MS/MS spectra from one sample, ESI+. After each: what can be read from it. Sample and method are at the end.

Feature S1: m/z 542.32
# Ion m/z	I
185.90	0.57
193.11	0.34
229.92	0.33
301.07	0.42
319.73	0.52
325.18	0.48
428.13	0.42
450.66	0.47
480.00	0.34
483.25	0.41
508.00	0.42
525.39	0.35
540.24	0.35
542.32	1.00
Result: Best ion formula, uncertain: C26H50NNaO7P+. This ion alone may not settle the call. It comes off at 363 s.

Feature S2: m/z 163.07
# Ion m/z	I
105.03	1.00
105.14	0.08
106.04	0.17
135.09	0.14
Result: Best ion formula, uncertain: C10H11O2+. It comes off at 383 s.
Possible structures for C10H10O2 [M+H]+ (probability): Benzoylacetone, CC(=O)CC(=O)c1ccccc1 (30%) | Allyl benzoate, C=CCOC(=O)c1ccccc1 (4%) | not listed (66%)

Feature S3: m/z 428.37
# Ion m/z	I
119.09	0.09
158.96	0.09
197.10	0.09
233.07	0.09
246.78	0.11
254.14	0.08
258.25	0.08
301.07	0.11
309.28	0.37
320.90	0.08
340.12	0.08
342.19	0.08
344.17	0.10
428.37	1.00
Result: Best ion formula, uncertain: C25H50NO4+. A better scan would help confirm this. It comes off at 396 s.

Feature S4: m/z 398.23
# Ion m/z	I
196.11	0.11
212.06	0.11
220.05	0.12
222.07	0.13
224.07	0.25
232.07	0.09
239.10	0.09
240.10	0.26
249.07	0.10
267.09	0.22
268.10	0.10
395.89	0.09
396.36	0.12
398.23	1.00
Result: Tentatively Diethylamino hydroxybenzoyl hexyl benzoate, CCCCCCOC(=O)c1ccccc1C(=O)c1ccc(N(CC)CC)cc1O (C24H31NO4, [M+H]+). It comes off at 451 s.

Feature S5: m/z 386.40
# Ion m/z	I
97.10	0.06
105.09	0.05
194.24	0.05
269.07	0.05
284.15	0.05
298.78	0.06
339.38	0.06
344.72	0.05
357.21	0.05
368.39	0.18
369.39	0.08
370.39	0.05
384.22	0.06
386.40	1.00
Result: Best ion formula, uncertain: C24H52NO2+. A better scan would help confirm this. It comes off at 456 s.

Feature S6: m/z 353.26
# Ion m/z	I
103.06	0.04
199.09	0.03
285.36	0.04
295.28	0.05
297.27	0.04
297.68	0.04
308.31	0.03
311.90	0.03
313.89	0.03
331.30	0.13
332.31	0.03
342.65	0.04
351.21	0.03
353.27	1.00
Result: Best ion formula, uncertain: C19H38NaO4+. This ion alone may not settle the call. It comes off at 457 s.

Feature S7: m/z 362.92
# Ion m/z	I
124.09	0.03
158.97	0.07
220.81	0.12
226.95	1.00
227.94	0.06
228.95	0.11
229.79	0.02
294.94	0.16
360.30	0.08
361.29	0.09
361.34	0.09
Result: Reads as inorganic or metal-containing ion. It comes off at 558 s.

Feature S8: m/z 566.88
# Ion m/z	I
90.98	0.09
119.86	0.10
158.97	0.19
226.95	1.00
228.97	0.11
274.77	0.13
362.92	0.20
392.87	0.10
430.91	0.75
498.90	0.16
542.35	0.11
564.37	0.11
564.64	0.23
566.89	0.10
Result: Reads as inorganic or metal-containing ion. It comes off at 568 s.

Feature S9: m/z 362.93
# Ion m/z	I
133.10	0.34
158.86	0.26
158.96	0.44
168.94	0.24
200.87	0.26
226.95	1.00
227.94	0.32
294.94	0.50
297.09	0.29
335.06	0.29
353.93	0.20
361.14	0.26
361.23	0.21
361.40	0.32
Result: Reads as inorganic or metal-containing ion. A better scan would help confirm this. It comes off at 569 s.

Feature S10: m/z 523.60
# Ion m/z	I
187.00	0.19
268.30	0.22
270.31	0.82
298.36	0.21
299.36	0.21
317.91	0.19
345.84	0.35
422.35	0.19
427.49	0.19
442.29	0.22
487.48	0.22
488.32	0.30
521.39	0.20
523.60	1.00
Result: Best ion formula, uncertain: C36H76N+. What was isolated is the M+1 isotope of that ion. It comes off at 570 s.

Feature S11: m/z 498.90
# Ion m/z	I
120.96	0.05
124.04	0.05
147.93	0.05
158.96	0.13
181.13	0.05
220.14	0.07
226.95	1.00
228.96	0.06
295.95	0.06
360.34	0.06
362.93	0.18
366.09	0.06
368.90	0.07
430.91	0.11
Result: Reads as inorganic or metal-containing ion. It comes off at 596 s.

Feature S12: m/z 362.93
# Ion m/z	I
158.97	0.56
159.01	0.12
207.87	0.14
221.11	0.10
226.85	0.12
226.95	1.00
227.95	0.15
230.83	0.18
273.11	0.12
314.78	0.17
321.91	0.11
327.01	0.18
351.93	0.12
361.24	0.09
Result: Reads as inorganic or metal-containing ion. It comes off at 596 s.

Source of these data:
Organism: Homo sapiens
Mass spectrometer: maXis
Run details: method: electrospray ionization (positive), C18 reverse phase, maXis Impact; material: skin swab; extract: ethanol-water (1:1); clinical group: healthy
Data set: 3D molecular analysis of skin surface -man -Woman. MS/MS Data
